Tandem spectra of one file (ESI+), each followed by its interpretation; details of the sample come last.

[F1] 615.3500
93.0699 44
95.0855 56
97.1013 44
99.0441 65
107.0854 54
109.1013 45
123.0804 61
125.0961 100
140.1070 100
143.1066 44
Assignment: Fragments with one fitting formula: 109.1013 C8H13+, 107.0854 C8H11+, 97.1013 C7H13+, 95.0855 C7H11+, 93.0699 C7H9+. RT 3.2 min.

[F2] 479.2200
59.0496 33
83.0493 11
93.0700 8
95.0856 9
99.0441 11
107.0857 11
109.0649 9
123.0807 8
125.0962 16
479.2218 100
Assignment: Fragments with one fitting formula: 107.0857 C8H11+, 95.0856 C7H11+, 93.0700 C7H9+, 59.0496 C3H7O+. Formula candidates: C32H31O4+ 0.20. RT 3.2 min.

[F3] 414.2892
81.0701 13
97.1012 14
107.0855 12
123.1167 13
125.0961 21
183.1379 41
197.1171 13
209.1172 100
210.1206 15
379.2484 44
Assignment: Fragments with one fitting formula: 123.1167 C9H15+, 107.0855 C8H11+, 97.1012 C7H13+, 81.0701 C6H9+. RT 3.3 min.

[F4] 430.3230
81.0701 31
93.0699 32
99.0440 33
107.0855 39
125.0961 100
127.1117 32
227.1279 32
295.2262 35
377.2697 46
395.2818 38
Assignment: Fragments with one fitting formula: 107.0855 C8H11+, 93.0699 C7H9+, 81.0701 C6H9+. RT 3.3 min.

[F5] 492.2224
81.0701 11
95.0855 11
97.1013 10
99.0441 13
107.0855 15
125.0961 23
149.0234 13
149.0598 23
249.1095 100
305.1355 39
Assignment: Ion formula probably C25H34NO9+. A better scan would help confirm this. RT 3.3 min.

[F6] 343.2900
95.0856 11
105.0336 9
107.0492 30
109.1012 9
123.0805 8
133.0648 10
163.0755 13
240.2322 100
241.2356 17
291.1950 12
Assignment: Fragments with one fitting formula: 109.1012 C8H13+, 95.0856 C7H11+. RT 3.3 min.

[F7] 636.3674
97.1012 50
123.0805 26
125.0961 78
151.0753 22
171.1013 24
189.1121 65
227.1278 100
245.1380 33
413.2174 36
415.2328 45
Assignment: Fragments with one fitting formula: 97.1012 C7H13+. Formula candidates: C41H50NO5+ 0.25. RT 3.3 min.

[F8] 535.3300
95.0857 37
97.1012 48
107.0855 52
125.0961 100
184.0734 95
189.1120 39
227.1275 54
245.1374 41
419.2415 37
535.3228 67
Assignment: Fragments with one fitting formula: 107.0855 C8H11+, 97.1012 C7H13+, 95.0857 C7H11+. RT 3.3 min.

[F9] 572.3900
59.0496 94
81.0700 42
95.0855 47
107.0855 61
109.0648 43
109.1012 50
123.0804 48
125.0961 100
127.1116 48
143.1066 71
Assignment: Fragments with one fitting formula: 109.1012 C8H13+, 107.0855 C8H11+, 95.0855 C7H11+, 81.0700 C6H9+, 59.0496 C3H7O+. Formula candidates: C29H54N3O8+ 0.21. RT 3.3 min.

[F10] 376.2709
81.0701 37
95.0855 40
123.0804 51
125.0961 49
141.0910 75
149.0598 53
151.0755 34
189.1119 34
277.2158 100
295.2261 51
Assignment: C19H38NO6+; most likely C19H34O6 as [M+NH4]+. No structure assigned. RT 3.3 min.
Peak assignments: 81.0701: C6H9+ | 95.0855: C7H11+ | 125.0961: C8H13O+ | 141.0910: C8H13O2+ | 149.0598: C9H9O2+ | 151.0755: C9H11O2+ | 189.1119: C9H17O4+ | 277.2158: C18H29O2+ | 295.2261: C18H31O3+

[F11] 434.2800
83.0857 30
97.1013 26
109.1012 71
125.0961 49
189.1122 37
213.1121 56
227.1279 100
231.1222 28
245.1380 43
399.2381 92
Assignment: Fragments with one fitting formula: 109.1012 C8H13+, 97.1013 C7H13+, 83.0857 C6H11+. RT 3.2 min.

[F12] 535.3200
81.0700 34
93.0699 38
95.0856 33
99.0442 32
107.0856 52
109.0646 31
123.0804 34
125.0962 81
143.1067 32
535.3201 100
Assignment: Fragments with one fitting formula: 107.0856 C8H11+, 95.0856 C7H11+, 93.0699 C7H9+, 81.0700 C6H9+. Formula candidates: C29H47N2O5S+ 0.25; C30H48O6P+ 0.11. RT 3.2 min.

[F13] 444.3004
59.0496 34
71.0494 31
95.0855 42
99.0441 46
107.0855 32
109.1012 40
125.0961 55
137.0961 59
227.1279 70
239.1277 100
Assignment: Fragments with one fitting formula: 109.1012 C8H13+, 107.0855 C8H11+, 95.0855 C7H11+, 71.0494 C4H7O+, 59.0496 C3H7O+. RT 3.2 min.

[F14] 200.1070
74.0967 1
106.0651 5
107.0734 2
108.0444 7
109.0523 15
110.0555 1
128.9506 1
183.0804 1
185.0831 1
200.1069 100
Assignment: C13H14NO+; most likely C13H13NO as [M+H]+. No structure assigned. Class: Benzene and substituted derivatives. RT 3.3 min.
Peak assignments: 106.0651: C7H8N+ | 107.0734: C7H9N+• | 108.0444: C6H6NO+ | 109.0523: C6H7NO+• | 183.0804: C13H11O+ | 200.1069: precursor
Chance of each structure for C13H13NO [M+H]+: p-(p-Toluidino)phenol, Cc1ccc(Nc2ccc(O)cc2)cc1, p=16% | 4-(2-methylanilino)phenol, Cc1ccccc1Nc1ccc(O)cc1, p=3% | not listed, p=81%

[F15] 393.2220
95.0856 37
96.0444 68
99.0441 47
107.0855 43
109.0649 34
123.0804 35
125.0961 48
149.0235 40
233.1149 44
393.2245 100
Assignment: Ion formula probably C20H34NaO6+. A better scan would help confirm this. RT 3.2 min.
Peak assignments: 95.0856: C7H11+ | 99.0441: C5H7O2+ | 107.0855: C8H11+ | 109.0649: C7H9O+ | 125.0961: C8H13O+ | 149.0235: C8H5O3+ | 233.1149: C12H18NaO3+ | 393.2245: precursor

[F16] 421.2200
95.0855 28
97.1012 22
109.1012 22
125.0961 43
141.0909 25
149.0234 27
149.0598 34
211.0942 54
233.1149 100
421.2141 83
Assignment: Fragments with one fitting formula: 109.1012 C8H13+, 97.1012 C7H13+, 95.0855 C7H11+. Formula candidates: C21H34NaO7+ 0.18. RT 3.3 min.

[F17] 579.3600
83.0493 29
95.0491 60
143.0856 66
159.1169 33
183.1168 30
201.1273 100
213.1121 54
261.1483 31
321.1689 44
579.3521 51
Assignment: Fragments with one fitting formula: 159.1169 C12H15+, 143.0856 C11H11+. RT 3.3 min.

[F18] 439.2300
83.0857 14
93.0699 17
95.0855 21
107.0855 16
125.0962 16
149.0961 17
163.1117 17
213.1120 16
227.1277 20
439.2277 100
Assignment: C21H36NaO8+; most likely C21H36O8 as [M+Na]+. No structure assigned. A better scan would help confirm this. RT 3.2 min.
Peak assignments: 83.0857: C6H11+ | 93.0699: C7H9+ | 95.0855: C7H11+ | 107.0855: C8H11+ | 125.0962: C8H13O+ | 149.0961: C10H13O+ | 163.1117: C11H15O+ | 213.1120: C11H17O4+ | 227.1277: C12H19O4+ | 439.2277: precursor

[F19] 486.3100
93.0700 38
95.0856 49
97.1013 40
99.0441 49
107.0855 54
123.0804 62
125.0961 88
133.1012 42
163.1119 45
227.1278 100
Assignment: Fragments with one fitting formula: 133.1012 C10H13+, 107.0855 C8H11+, 97.1013 C7H13+, 95.0856 C7H11+, 93.0700 C7H9+. RT 3.2 min.

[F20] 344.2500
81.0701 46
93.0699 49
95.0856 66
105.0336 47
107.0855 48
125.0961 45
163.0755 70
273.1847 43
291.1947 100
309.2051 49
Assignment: Fragments with one fitting formula: 107.0855 C8H11+, 95.0856 C7H11+, 93.0699 C7H9+, 81.0701 C6H9+. RT 3.3 min.

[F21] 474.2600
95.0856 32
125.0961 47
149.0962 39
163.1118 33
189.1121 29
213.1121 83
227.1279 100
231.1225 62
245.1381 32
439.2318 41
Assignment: Ion formula probably C21H42NNaO7P+. The call may need more than this one scan. RT 3.2 min.
Peak assignments: 95.0856: C7H11+ | 125.0961: C8H13O+ | 149.0962: C10H13O+ | 163.1118: C11H15O+ | 189.1121: C9H17O4+ | 213.1121: C11H17O4+ | 227.1279: C12H19O4+

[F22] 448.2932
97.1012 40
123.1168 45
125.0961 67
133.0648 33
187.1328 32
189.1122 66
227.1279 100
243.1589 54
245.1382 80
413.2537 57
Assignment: Ion formula probably C22H42NO8+. A better scan would help confirm this. RT 3.3 min.
Peak assignments: 97.1012: C7H13+ | 123.1168: C9H15+ | 125.0961: C8H13O+ | 133.0648: C9H9O+ | 187.1328: C10H19O3+ | 189.1122: C9H17O4+ | 227.1279: C12H19O4+ | 243.1589: C13H23O4+ | 245.1382: C12H21O5+ | 413.2537: C22H37O7+

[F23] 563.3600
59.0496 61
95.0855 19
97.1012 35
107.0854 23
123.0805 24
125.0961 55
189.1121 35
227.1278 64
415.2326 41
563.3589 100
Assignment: Fragments with one fitting formula: 107.0854 C8H11+, 97.1012 C7H13+, 95.0855 C7H11+, 59.0496 C3H7O+. Formula candidates: C32H51O8+ 0.22. RT 3.3 min.

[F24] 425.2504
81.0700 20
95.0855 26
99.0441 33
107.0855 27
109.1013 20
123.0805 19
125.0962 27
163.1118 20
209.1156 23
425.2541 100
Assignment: C21H38NaO7+; most likely C21H38O7 as [M+Na]+. No structure assigned. A better scan would help confirm this. RT 3.2 min.
Peak assignments: 81.0700: C6H9+ | 95.0855: C7H11+ | 99.0441: C5H7O2+ | 107.0855: C8H11+ | 109.1013: C8H13+ | 125.0962: C8H13O+ | 163.1118: C11H15O+ | 209.1156: C10H18NaO3+ | 425.2541: precursor

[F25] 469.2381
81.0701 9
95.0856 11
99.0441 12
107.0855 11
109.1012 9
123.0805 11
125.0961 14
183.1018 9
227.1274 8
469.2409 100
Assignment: Ion formula probably C22H38NaO9+. RT 3.3 min.
Peak assignments: 81.0701: C6H9+ | 95.0856: C7H11+ | 99.0441: C5H7O2+ | 107.0855: C8H11+ | 109.1012: C8H13+ | 125.0961: C8H13O+ | 183.1018: C10H15O3+ | 227.1274: C12H19O4+ | 469.2409: precursor

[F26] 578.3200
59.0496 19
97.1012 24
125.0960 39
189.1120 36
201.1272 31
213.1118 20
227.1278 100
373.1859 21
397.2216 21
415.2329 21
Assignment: Ion formula probably C27H48NO12+. RT 3.3 min.
Peak assignments: 59.0496: C3H7O+ | 97.1012: C7H13+ | 125.0960: C8H13O+ | 189.1120: C9H17O4+ | 201.1272: C14H17O+ | 213.1118: C11H17O4+ | 227.1278: C12H19O4+ | 373.1859: C18H29O8+ | 397.2216: C21H33O7+ | 415.2329: C21H35O8+

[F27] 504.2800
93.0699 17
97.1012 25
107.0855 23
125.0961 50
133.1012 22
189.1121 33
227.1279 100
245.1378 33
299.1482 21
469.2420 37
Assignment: C24H42NO10+; most likely C24H38O10 as [M+NH4]+. No structure assigned. A better scan would help confirm this. RT 3.2 min.
Peak assignments: 93.0699: C7H9+ | 97.1012: C7H13+ | 107.0855: C8H11+ | 125.0961: C8H13O+ | 133.1012: C10H13+ | 189.1121: C9H17O4+ | 227.1279: C12H19O4+ | 245.1378: C12H21O5+ | 299.1482: C15H23O6+ | 469.2420: C24H37O9+

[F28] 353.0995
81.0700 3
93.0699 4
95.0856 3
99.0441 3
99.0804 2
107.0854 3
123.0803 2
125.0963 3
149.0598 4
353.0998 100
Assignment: C18H18NaO6+; most likely C18H18O6 as [M+Na]+. No structure assigned. A better scan would help confirm this. RT 3.3 min.
Peak assignments: 81.0700: C6H9+ | 93.0699: C7H9+ | 95.0856: C7H11+ | 99.0441: C5H7O2+ | 99.0804: C6H11O+ | 107.0854: C8H11+ | 125.0963: C8H13O+ | 149.0598: C9H9O2+ | 353.0998: precursor

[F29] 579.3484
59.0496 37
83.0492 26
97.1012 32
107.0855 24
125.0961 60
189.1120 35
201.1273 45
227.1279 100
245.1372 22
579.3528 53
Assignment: Fragments with one fitting formula: 107.0855 C8H11+, 97.1012 C7H13+, 59.0496 C3H7O+. RT 3.4 min.

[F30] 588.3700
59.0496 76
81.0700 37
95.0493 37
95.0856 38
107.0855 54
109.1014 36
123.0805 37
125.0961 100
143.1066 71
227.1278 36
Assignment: C30H54NO10+; most likely C30H50O10 as [M+NH4]+. No structure assigned. RT 3.2 min.
Peak assignments: 59.0496: C3H7O+ | 81.0700: C6H9+ | 95.0493: C6H7O+ | 95.0856: C7H11+ | 107.0855: C8H11+ | 109.1014: C8H13+ | 125.0961: C8H13O+ | 143.1066: C8H15O2+ | 227.1278: C12H19O4+

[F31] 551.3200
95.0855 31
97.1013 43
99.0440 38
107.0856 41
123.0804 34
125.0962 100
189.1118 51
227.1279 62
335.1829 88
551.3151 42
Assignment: Fragments with one fitting formula: 107.0856 C8H11+, 97.1013 C7H13+, 95.0855 C7H11+. Formula candidates: C28H48NaO9+ 0.10. RT 3.3 min.

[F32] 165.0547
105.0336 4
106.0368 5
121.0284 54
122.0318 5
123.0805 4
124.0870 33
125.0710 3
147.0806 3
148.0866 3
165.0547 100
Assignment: Ion formula probably C9H9O3+. RT 3.3 min.
Peak assignments: 105.0336: C7H5O+ | 121.0284: C7H5O2+ | 165.0547: precursor

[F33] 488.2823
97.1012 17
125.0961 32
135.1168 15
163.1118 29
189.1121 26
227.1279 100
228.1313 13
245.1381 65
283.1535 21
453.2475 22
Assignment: Mass differences fit H2O + NH3 to 453.2475. Fragments with one fitting formula: 135.1168 C10H15+, 97.1012 C7H13+. Formula candidates: C24H42NO9+ 0.10. RT 3.3 min.

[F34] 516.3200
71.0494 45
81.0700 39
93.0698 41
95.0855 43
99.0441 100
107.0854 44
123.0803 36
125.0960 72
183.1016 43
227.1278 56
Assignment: Ion formula probably C26H46NO9+. RT 3.3 min.
Peak assignments: 71.0494: C4H7O+ | 81.0700: C6H9+ | 93.0698: C7H9+ | 95.0855: C7H11+ | 99.0441: C5H7O2+ | 107.0854: C8H11+ | 125.0960: C8H13O+ | 183.1016: C10H15O3+ | 227.1278: C12H19O4+
Chance of each structure for C26H42O9 [M+NH4]+: Pseudomonic acid D, CC(=CC(=O)OCCCCC=CCCC(=O)O)CC1OCC(CC2OC2C(C)C(C)O)C(O)C1O, p=43% | not listed, p=57%

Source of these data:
Organism or sample type: Homo sapiens
Instrument: Q Exactive
Run details: method: C18 reverse phase, positive ESI, Q Exactive; time: day 6; material: oral cavity swab; extract: ethanol-water (9:1)
